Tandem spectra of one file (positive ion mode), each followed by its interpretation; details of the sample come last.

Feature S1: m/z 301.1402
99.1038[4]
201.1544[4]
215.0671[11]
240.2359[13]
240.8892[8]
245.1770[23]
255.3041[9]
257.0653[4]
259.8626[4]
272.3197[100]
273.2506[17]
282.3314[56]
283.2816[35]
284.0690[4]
Ion formula probably C16H22NaO4+. Another ion of the same compound would help confirm this. tR 8.0 min.

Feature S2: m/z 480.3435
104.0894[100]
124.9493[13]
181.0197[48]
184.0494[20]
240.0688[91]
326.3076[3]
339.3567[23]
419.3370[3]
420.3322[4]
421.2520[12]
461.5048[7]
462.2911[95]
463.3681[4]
Ion formula probably C24H51NO6P+. This scan alone may not settle the call. tR 8.0 min.

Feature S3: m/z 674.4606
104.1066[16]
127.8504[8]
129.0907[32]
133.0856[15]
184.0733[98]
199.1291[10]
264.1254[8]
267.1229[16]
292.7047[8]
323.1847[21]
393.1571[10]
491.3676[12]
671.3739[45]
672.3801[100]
Small ions: 133.0856 C6H13O3+, 129.0907 C7H13O2+, 104.1066 C5H14NO+. Possible markers: 104.1066 (choline). tR 8.0 min.

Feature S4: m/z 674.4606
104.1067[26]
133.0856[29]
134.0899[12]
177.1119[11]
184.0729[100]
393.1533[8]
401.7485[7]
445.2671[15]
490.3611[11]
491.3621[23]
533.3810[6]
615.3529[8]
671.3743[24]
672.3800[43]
Small ions: 133.0856 C6H13O3+, 104.1067 C5H14NO+. Possible markers: 133.0856 (polyethylene glycol unit), 104.1067 (choline). tR 8.2 min.

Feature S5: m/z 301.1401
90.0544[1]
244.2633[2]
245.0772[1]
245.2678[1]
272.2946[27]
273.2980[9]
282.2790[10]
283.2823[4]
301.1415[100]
Ion formula probably C16H22NaO4+. Another ion of the same compound would help confirm this. tR 8.2 min.

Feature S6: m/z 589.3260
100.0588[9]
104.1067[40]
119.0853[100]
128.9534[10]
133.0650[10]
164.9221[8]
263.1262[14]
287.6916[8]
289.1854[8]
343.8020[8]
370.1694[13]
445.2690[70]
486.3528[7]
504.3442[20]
Small ions: 119.0853 C9H11+, 104.1067 C5H14NO+. Possible markers: 104.1067 (choline). tR 8.2 min.

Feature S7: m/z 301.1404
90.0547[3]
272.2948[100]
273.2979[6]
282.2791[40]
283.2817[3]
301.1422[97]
Composition C16H22NaO4+; not identified further. Another ion of the same compound would help confirm this. tR 8.4 min.

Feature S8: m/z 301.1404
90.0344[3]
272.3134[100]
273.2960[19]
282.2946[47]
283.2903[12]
Ion formula probably C16H22NaO4+. Some main peaks are unassigned, so the spectrum may be mixed. tR 8.4 min.

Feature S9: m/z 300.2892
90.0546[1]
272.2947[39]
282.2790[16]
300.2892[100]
Ion C18H38NO2+, likely [M+H]+ of C18H37NO2; structure open. Confidence 0.77. tR 8.4 min.
Peaks: 272.2947: C17H38NO+; 282.2790: C18H36NO+; 300.2892: C18H38NO2+ (precursor)

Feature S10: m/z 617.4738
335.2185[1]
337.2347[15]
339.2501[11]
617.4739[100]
Ion formula probably C36H66NaO6+. Confidence 0.68. tR 8.4 min.
Peaks: 335.2185: C18H32NaO4+; 337.2347: C18H34NaO4+; 339.2501: C18H36NaO4+; 617.4739: C36H66NaO6+ (precursor)

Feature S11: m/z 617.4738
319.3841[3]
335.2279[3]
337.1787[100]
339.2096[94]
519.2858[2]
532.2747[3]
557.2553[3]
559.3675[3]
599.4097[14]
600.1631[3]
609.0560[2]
Ion formula probably C36H66NaO6+. This scan alone may not settle the call. tR 8.4 min.

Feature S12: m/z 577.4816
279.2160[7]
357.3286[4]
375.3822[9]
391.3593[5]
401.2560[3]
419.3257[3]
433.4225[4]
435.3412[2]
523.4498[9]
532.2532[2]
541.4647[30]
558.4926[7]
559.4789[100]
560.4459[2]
Ion formula probably C36H65O5+. tR 8.4 min.

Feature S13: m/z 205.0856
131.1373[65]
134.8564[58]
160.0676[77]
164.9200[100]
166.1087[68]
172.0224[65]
Ion formula probably C12H13O3+. This scan alone may not settle the call. tR 8.5 min.

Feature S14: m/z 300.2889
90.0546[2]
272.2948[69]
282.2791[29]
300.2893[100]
Ion C18H38NO2+, likely [M+H]+ of C18H37NO2; structure open. Confidence 0.77. tR 8.6 min.
Peaks: 272.2948: C17H38NO+; 282.2791: C18H36NO+; 300.2893: C18H38NO2+ (precursor)

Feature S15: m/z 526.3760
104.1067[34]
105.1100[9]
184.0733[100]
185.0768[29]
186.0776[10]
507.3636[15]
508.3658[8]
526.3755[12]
Composition C26H55NO7P+; not identified further. The selected precursor is its M+2 isotope peak. Confidence 0.97. tR 8.9 min.

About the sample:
Source: Homo sapiens
Study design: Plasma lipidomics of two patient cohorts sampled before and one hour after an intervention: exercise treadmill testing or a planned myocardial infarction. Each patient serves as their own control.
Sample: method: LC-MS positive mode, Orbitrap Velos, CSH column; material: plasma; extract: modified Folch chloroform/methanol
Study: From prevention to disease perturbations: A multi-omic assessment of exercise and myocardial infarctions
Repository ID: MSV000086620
